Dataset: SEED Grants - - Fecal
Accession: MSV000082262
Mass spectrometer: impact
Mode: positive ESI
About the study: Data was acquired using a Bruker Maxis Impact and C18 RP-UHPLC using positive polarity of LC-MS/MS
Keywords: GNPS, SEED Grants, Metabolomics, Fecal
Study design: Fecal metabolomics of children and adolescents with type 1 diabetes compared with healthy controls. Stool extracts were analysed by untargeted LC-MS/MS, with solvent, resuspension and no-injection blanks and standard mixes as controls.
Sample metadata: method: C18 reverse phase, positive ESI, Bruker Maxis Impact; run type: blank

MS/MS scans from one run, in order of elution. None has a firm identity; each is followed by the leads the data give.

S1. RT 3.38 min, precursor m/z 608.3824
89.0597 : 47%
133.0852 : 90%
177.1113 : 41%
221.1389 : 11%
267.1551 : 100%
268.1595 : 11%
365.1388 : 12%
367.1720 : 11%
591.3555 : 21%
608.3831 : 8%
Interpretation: Composition C26H58NO14+; not identified further. Likely class: Organooxygen compounds. Estimated probability 1.00.
Peak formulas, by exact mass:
- 608.3831 precursor
- 591.3555 C26H55O14+ (NH3 lost)
- 221.1389 C10H21O5+
- 177.1113 C8H17O4+
- 133.0852 C6H13O3+
- 89.0597 C4H9O2+

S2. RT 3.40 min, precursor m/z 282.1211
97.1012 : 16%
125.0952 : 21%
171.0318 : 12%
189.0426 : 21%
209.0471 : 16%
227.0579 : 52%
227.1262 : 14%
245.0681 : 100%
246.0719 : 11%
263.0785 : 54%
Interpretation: Low-mass fragments fit 97.1012 C7H13+.

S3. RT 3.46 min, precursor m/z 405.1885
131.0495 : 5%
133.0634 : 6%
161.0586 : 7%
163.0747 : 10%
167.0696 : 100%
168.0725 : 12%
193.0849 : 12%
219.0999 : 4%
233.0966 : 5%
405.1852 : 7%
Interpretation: Ion C22H29O7+, likely [M+H]+ of C22H28O7; structure open. Estimated probability 0.75.
Chance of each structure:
- 5,5'-Dimethoxysecoisolariciresinol, COc1cc(CC(CO)C(CO)Cc2cc(OC)c(O)c(OC)c2)cc(OC)c1O as [M+H-H2O]+, p=0.14
- COc1cc(CCC(=O)CC(O)CCc2cc(OC)c(O)c(OC)c2)ccc1O as [M+H]+, p=0.07
- COc1cc(CCC2CC(O)CC(c3cc(OC)c(O)c(OC)c3)O2)ccc1O as [M+H]+, p=0.05
- not listed, p=0.74
Peak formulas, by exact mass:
- 219.0999 C13H15O3+ (C9H14O4 lost)
- 193.0849 C11H13O3+
- 167.0696 C9H11O3+
- 163.0747 C10H11O2+
- 161.0586 C10H9O2+
- 133.0634 C9H9O+
- 131.0495 C9H7O+

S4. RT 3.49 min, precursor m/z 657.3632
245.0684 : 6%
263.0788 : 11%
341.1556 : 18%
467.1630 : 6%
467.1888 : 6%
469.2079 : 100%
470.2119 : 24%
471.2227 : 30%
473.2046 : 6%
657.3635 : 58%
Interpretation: Tentative composition C28H58NaO15+. This ion alone may not settle the call.

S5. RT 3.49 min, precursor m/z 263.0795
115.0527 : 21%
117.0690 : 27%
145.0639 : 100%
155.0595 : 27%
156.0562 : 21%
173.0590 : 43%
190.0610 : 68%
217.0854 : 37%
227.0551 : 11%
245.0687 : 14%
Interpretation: Likely calcium adduct ion: CaC9H19O6+. Estimated probability 0.50.

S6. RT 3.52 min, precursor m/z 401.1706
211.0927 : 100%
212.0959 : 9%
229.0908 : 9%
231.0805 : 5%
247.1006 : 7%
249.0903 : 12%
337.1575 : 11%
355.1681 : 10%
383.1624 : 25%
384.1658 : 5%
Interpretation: Precursor loses H2O to 383.1624, CH2O2 + H2O to 337.1575.

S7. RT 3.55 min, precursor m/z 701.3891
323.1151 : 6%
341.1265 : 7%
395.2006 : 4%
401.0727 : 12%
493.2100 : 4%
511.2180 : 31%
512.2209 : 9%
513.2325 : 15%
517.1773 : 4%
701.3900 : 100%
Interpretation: Tentative composition C30H62NaO16+. This ion alone may not settle the call.

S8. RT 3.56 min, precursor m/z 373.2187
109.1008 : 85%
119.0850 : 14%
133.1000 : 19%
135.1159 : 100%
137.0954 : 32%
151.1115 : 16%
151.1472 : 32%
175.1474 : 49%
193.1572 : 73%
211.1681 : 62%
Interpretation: Ion C19H33O7+, likely [M+H]+ of C19H32O7; structure open. Likely class: Fatty Acyls. Estimated probability 0.97.
Chance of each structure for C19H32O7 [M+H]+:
- CC1=CC(=O)CC(C)(C)C1CCC(C)OC1OC(CO)C(O)C(O)C1O, p=0.12
- not listed, p=0.88
Peak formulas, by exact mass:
- 211.1681 C13H23O2+ (C6H10O5 lost)
- 193.1572 C13H21O+ (C6H12O6 lost)
- 175.1474 C13H19+ (C6H14O7 lost)
- 151.1472 C11H19+
- 151.1115 C10H15O+
- 137.0954 C9H13O+
- 135.1159 C10H15+
- 133.1000 C10H13+
- 119.0850 C9H11+
- 109.1008 C8H13+

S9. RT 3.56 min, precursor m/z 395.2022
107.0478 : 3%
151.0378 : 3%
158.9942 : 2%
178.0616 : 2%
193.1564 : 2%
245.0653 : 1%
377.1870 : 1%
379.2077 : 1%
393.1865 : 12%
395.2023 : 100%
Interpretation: Composition C19H32NaO7+; not identified further. This ion alone may not settle the call.

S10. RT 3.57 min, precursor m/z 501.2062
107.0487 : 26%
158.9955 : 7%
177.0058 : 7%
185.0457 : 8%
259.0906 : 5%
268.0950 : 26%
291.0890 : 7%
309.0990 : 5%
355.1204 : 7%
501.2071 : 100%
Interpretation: [M+Na]+ of C25H34O9; a weak lead is OCC1OC(OC(CCc2ccc(O)cc2)CC(O)CCc2ccc(O)cc2)C(O)C(O)C1O or something close to it. Estimated probability 0.51.
Chance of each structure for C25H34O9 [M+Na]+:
- OCC1OC(OC(CCc2ccc(O)cc2)CC(O)CCc2ccc(O)cc2)C(O)C(O)C1O, p=0.51
- not listed, p=0.49
Peak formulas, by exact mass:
- 309.0990 C15H17O7+ (C10H17NaO2 lost)
- 291.0890 C15H15O6+
- 185.0457 C8H9O5+

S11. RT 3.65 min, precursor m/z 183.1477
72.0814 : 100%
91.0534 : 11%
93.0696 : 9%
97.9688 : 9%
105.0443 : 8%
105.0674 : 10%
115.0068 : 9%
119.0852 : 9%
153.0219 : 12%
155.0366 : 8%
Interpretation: Ion C10H19N2O+, likely [M+H]+ of C10H18N2O; structure open. This scan alone may not settle the call. Estimated probability 0.71.
Peak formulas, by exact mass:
- 119.0852 C9H11+ (CH8N2O lost)
- 93.0696 C7H9+ (C3H10N2O lost)
- 91.0534 C7H7+ (C3H12N2O lost)
- 72.0814 C4H10N+ (C6H9NO lost)

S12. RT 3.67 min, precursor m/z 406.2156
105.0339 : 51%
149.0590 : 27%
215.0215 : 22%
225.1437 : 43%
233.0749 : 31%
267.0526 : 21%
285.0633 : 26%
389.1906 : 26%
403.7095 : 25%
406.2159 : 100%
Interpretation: Precursor loses NH3 to 389.1906.

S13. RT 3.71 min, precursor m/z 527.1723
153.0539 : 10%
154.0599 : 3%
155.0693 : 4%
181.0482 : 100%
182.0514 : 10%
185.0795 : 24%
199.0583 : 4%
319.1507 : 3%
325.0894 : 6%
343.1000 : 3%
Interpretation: [M+H]+ of C24H30O13; a weak lead is COc1cc(C(=O)OCC2OC(Oc3cc(OC)c(OC)c(OC)c3)C(O)C(O)C2O)cc(OC)c1O or something close to it. Likely class: Tannins. Estimated probability 0.53.
Chance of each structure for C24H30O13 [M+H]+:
- COc1cc(C(=O)OCC2OC(Oc3cc(OC)c(OC)c(OC)c3)C(O)C(O)C2O)cc(OC)c1O, p=0.12
- COc1cc(OC)c(OC2OC(COC(=O)c3cc(OC)c(O)c(OC)c3)C(O)C(O)C2O)c(OC)c1 (in silico), p=0.04
- not listed, p=0.84
Peak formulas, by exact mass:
- 325.0894 C15H17O8+
- 199.0583 C9H11O5+
- 185.0795 C9H13O4+
- 181.0482 C9H9O4+
- 155.0693 C8H11O3+
- 153.0539 C8H9O3+

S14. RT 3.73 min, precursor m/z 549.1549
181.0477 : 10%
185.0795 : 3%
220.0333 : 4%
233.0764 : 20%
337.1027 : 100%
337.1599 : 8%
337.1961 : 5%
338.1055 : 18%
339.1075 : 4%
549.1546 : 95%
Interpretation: [M+Na]+ of C24H30O13; a weak lead is COc1cc(C(=O)OCC2OC(Oc3cc(OC)c(OC)c(OC)c3)C(O)C(O)C2O)cc(OC)c1O or something close to it. Likely class: Tannins. This ion alone may not settle the call. Estimated probability 0.52.
Peak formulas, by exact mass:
- 549.1546 precursor
- 337.1027 C18H18NaO5+
- 233.0764 C11H14NaO4+
- 181.0477 C7H10NaO4+

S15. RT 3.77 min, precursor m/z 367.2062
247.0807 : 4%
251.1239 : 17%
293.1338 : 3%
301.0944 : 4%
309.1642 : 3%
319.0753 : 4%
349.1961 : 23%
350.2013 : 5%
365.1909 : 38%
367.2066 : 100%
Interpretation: Precursor loses H2O to 349.1961. Formula candidates: C15H31N2O8+, score 0.39.

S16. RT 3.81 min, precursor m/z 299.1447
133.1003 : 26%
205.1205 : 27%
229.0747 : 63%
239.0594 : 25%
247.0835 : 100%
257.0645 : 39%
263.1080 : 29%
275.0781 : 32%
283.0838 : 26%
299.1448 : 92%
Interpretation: Not annotated.

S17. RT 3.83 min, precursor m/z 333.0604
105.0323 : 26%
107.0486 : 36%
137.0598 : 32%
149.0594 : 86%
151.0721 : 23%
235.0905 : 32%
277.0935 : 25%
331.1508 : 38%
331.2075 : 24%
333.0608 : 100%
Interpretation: Likely Sulfadimethoxine, COc1cc(NS(=O)(=O)c2ccc(N)cc2)nc(OC)n1 (C12H14N4O4S, [M+Na]+). Likely class: Benzene and substituted derivatives. This ion alone may not settle the call. Estimated probability 0.72.
Peak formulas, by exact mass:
- 333.0608 precursor
- 137.0598 C8H9O2+ (C4H5N4NaO2S lost)

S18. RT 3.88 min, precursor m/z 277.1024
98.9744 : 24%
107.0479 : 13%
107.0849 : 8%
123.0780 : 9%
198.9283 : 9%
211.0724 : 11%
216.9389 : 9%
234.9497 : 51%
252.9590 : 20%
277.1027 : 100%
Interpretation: Reads as inorganic or metal-containing ion. This scan alone may not settle the call. Estimated probability 0.68.

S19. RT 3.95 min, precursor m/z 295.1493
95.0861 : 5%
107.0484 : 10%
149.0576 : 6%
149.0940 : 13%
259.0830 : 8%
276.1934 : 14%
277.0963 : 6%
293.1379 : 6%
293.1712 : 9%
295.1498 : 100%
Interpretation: No confident match or formula.

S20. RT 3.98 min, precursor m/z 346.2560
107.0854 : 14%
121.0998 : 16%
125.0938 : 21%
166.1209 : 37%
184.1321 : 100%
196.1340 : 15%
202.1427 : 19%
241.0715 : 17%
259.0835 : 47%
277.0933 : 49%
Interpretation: Composition C18H36NO5+; not identified further. This scan alone may not settle the call.

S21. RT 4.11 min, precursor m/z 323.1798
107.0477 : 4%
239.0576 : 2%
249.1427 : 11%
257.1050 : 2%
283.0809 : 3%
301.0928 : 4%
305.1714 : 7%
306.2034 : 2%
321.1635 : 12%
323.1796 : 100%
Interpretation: Tentative composition C16H28NaO5+. This scan alone may not settle the call.

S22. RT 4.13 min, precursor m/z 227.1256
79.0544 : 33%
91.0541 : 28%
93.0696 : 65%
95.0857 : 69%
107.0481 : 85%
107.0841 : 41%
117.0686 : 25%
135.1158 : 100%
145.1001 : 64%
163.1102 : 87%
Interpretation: Ion C12H19O4+, likely [M+H]+ of C12H18O4; structure open. Estimated probability 0.77.
Peak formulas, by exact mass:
- 163.1102 C11H15O+ (CH2O2 + H2O lost)
- 145.1001 C11H13+ (CH6O4 lost)
- 135.1158 C10H15+ (C2H4O4 lost)
- 117.0686 C9H9+ (C3H10O4 lost)
- 107.0841 C8H11+ (C4H8O4 lost)
- 107.0481 C7H7O+ (C5H12O3 lost)
- 95.0857 C7H11+ (C5H8O4 lost)
- 93.0696 C7H9+ (C5H10O4 lost)
- 91.0541 C7H7+ (C5H12O4 lost)
- 79.0544 C6H7+ (C6H12O4 lost)

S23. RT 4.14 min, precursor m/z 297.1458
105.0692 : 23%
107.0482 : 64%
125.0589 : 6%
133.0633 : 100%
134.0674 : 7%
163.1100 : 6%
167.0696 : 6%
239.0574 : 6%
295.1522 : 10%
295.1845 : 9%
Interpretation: Tentative composition C19H21O3+. This scan alone may not settle the call. Estimated probability 0.72.
Peak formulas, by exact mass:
- 167.0696 C9H11O3+ (C10H10 lost)
- 133.0633 C9H9O+ (C10H12O2 lost)
- 125.0589 C7H9O2+ (C12H12O lost)
- 107.0482 C7H7O+ (C12H14O2 lost)
- 105.0692 C8H9+ (C11H12O3 lost)

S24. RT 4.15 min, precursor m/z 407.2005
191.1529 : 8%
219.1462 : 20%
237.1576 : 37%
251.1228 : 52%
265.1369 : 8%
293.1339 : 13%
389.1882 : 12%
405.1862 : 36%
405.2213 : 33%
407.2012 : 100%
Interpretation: Precursor loses H2O to 389.1882. Formula candidates: C21H28FN2O5+, score 0.29.

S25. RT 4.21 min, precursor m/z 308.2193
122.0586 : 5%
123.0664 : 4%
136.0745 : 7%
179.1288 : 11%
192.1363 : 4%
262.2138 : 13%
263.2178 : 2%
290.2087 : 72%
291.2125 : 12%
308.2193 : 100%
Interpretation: Ion C18H30NO3+, likely [M+H]+ of C18H29NO3; structure open. This scan alone may not settle the call. Estimated probability 0.86.
Peak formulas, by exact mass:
- 308.2193 precursor
- 290.2087 C18H28NO2+ (H2O lost)
- 136.0745 C8H10NO+ (C10H20O2 lost)
- 122.0586 C7H8NO+ (C11H22O2 lost)

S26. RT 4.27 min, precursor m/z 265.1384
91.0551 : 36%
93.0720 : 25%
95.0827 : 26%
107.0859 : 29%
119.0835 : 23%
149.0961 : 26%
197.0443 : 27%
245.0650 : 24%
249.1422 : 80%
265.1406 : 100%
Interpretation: Low-mass fragments fit 93.0720 C7H9+.

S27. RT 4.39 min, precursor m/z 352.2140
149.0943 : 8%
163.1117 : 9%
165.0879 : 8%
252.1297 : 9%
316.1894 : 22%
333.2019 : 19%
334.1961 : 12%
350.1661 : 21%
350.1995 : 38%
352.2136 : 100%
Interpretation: Tentative composition C19H30NO5+.

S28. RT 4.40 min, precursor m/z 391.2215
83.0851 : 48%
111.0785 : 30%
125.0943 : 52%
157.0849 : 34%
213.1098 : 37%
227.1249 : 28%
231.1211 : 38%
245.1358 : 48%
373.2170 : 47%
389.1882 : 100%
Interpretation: Low-mass fragments fit 83.0851 C6H11+.

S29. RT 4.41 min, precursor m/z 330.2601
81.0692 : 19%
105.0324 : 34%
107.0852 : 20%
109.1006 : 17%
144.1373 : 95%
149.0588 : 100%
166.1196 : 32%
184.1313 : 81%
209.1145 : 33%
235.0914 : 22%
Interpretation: Ion C18H36NO4+, likely [M+H]+ of C18H35NO4; structure open. Estimated probability 0.74.
Peak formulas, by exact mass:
- 149.0588 C9H9O2+ (C9H27NO2 lost)
- 144.1373 C8H18NO+ (C10H18O3 lost)
- 109.1006 C8H13+
- 107.0852 C8H11+
- 105.0324 C7H5O+
- 81.0692 C6H9+

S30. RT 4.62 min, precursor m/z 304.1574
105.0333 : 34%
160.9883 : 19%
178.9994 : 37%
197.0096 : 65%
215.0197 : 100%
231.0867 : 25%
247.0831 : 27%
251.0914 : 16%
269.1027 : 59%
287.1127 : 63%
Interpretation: Likely calcium adduct ion: CaC16H26NO2+. Estimated probability 0.56.
